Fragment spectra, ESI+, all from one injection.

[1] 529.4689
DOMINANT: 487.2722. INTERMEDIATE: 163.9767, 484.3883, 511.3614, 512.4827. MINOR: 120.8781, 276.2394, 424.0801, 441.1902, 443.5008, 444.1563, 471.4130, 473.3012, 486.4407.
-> Best ion formula, uncertain: C32H62N2NaO2+. This ion alone may not settle the call. Much of the strong signal is not assigned to this ion. It comes off at 1247 s.

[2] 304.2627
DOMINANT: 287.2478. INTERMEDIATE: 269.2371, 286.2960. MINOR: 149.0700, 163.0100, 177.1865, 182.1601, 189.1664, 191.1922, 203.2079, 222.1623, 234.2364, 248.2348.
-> Best ion formula, uncertain: C20H34NO+. Much of the strong signal is not assigned to this ion. It comes off at 1222 s.

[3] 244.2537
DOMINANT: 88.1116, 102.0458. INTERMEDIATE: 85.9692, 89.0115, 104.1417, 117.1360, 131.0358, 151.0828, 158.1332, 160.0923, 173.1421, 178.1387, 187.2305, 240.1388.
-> Formula: undetermined. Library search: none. It comes off at 1220 s.

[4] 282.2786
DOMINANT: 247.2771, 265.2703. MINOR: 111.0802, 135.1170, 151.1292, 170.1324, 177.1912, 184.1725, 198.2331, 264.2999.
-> Best ion formula, uncertain: C18H36NO+. Much of the strong signal is not assigned to this ion. It comes off at 1214 s.

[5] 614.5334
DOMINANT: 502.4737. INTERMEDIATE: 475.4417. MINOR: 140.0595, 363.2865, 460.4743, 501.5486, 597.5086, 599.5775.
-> Likely inorganic or metal-containing ion. A better scan would help confirm this. It comes off at 1205 s.

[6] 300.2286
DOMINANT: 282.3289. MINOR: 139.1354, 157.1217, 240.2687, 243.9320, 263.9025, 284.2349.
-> Ion formula C18H31NNaO+; adduct and structure open. This ion alone may not settle the call. Much of the strong signal is not assigned to this ion. It comes off at 1248 s.

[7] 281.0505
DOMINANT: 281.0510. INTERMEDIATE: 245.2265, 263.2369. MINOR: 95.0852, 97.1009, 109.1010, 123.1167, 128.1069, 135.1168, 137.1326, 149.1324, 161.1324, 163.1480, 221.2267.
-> Formula: undetermined. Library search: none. It comes off at 1260 s.

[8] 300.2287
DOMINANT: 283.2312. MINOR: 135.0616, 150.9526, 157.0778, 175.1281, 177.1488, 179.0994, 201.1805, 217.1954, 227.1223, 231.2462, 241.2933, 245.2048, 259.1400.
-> Ion formula C18H31NNaO+; adduct and structure open. This ion alone may not settle the call. Much of the strong signal is not assigned to this ion. It comes off at 1224 s.

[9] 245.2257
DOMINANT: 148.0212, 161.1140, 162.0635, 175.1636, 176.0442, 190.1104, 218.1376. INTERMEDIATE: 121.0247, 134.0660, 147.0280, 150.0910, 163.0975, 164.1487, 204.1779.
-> Best ion formula, uncertain: C18H29+. This ion alone may not settle the call. Much of the strong signal is not assigned to this ion. It comes off at 1276 s.

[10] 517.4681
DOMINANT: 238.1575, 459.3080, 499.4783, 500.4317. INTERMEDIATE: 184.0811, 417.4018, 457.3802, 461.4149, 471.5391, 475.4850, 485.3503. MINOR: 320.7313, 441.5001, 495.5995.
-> Best ion formula, uncertain: C31H62N2NaO2+. This ion alone may not settle the call. Much of the strong signal is not assigned to this ion. It comes off at 1213 s.

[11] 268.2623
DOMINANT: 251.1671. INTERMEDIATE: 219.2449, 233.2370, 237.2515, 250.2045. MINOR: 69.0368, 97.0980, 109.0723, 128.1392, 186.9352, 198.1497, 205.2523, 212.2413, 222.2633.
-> Best ion formula, uncertain: C17H34NO+. A better scan would help confirm this. Much of the strong signal is not assigned to this ion. It comes off at 1255 s.

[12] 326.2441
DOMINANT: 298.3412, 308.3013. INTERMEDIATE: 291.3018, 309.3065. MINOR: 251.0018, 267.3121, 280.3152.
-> Ion formula C20H33NNaO+; adduct and structure open. This ion alone may not settle the call. Much of the strong signal is not assigned to this ion. It comes off at 1238 s.

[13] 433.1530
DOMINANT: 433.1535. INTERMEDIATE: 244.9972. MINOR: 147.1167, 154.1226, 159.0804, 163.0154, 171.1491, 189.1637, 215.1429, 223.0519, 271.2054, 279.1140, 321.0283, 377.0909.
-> Mass differences fit C4H8 to 377.0909. Fragments with one fitting formula: 171.1491 C9H19N2O+, 154.1226 C9H16NO+, 147.1167 C11H15+. Formula: undetermined. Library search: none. It comes off at 1234 s.

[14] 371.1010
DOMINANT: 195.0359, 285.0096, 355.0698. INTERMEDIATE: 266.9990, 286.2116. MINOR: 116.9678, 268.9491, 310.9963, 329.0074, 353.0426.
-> Likely siloxane background ion. It comes off at 1264 s.

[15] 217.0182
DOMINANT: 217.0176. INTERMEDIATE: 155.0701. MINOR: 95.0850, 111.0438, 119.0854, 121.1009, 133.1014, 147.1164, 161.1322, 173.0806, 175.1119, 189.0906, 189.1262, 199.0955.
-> Fragments with one fitting formula: 111.0438 C6H7O2+. Formula: undetermined. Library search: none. It comes off at 1215 s.

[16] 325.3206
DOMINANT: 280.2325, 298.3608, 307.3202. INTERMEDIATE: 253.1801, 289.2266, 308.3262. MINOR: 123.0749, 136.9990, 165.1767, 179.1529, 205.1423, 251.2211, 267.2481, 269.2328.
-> Best ion formula, uncertain: C20H41N2O+. A better scan would help confirm this. Much of the strong signal is not assigned to this ion. It comes off at 1272 s.

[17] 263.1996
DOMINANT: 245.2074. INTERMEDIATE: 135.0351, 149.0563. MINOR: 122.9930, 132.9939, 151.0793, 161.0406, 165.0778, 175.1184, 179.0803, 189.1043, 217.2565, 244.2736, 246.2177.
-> Ion formula C17H27O2+; adduct and structure open. A better scan would help confirm this. Much of the strong signal is not assigned to this ion. It comes off at 1232 s.

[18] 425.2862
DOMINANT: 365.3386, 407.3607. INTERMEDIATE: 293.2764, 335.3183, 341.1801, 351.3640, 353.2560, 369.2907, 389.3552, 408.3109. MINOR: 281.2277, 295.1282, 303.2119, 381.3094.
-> Best ion formula, uncertain: C22H42NaO6+. This ion alone may not settle the call. Much of the strong signal is not assigned to this ion. It comes off at 1312 s.

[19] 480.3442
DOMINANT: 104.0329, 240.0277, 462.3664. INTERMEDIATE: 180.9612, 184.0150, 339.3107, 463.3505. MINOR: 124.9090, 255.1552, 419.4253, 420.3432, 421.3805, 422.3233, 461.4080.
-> Ion formula C24H51NO6P+; adduct and structure open. A better scan would help confirm this. It comes off at 1257 s.

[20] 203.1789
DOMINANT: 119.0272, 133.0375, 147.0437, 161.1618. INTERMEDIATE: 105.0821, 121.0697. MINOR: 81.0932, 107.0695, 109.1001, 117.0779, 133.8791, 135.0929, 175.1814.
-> Ion formula C15H23+; adduct and structure open. A better scan would help confirm this. Much of the strong signal is not assigned to this ion. It comes off at 1296 s.

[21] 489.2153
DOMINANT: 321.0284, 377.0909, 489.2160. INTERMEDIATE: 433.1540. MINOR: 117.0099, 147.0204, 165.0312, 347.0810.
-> Mass differences fit C4H8 to 433.1540. Formula candidates: C23H39O7P2+ 0.23; C28H35NaO4P+ 0.16. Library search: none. It comes off at 1249 s.

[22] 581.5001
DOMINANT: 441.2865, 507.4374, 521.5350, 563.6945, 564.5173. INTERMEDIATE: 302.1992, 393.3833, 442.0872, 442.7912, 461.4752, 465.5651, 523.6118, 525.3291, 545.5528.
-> Best ion formula, uncertain: C36H66N2NaO2+. This ion alone may not settle the call. Much of the strong signal is not assigned to this ion. It comes off at 1277 s.

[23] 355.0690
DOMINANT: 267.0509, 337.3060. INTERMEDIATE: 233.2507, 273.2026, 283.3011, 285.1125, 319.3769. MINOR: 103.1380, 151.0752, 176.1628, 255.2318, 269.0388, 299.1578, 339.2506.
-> Likely siloxane background ion. A better scan would help confirm this. It comes off at 1239 s.

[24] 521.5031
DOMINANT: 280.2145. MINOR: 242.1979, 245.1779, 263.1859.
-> Formula candidates: C33H65N2O2+ 0.50. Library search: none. It comes off at 1272 s.

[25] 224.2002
DOMINANT: 189.1638 [C14H21+ loss of H2O + NH3], 207.1742 [C14H23O+ loss of NH3], 224.2008 [C14H26NO+ (precursor)]. INTERMEDIATE: 109.1009 [C8H13+]. MINOR: 95.0852 [C7H11+], 107.0853 [C8H11+], 114.0912 [C6H12NO+], 123.1167 [C9H15+], 125.0961 [C8H13O+ loss of C6H13N], 128.1068 [C7H14NO+ loss of C7H12], 133.1011, 142.1226 [C8H16NO+ loss of C6H10], 147.1167 [C11H15+ loss of C3H11NO], 165.1637 [C12H21+ loss of C2H5NO].
-> A weak lead: FA 14:2 amide, C14H25NO, [M+H]+. It comes off at 1277 s.

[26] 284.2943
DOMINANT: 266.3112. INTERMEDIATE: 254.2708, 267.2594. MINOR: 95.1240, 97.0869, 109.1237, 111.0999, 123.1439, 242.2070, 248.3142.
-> Best ion formula, uncertain: C18H38NO+. Much of the strong signal is not assigned to this ion. It comes off at 1233 s.

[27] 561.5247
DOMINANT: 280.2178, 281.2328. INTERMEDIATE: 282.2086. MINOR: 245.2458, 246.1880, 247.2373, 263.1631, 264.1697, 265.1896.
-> Best ion formula, uncertain: C36H67N2O2+. What was isolated is the M+2 isotope of that ion. It comes off at 1276 s.

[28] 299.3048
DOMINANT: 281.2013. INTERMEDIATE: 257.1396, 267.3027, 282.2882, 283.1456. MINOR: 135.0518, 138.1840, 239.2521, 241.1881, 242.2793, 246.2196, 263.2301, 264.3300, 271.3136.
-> Best ion formula, uncertain: C18H39N2O+. A better scan would help confirm this. Much of the strong signal is not assigned to this ion. It comes off at 1251 s.

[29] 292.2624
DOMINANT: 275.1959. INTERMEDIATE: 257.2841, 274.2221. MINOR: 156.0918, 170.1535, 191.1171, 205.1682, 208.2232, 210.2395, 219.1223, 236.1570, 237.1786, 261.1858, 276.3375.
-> Best ion formula, uncertain: C19H34NO+. Much of the strong signal is not assigned to this ion. It comes off at 1269 s.

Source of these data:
Organism: Homo sapiens
Instrument: LTQ Orbitrap Velos
Run details: material: Calu-3 2B4 cells; treatment: mock infection; time: 18 hours; method: lipidomics, positive mode
Data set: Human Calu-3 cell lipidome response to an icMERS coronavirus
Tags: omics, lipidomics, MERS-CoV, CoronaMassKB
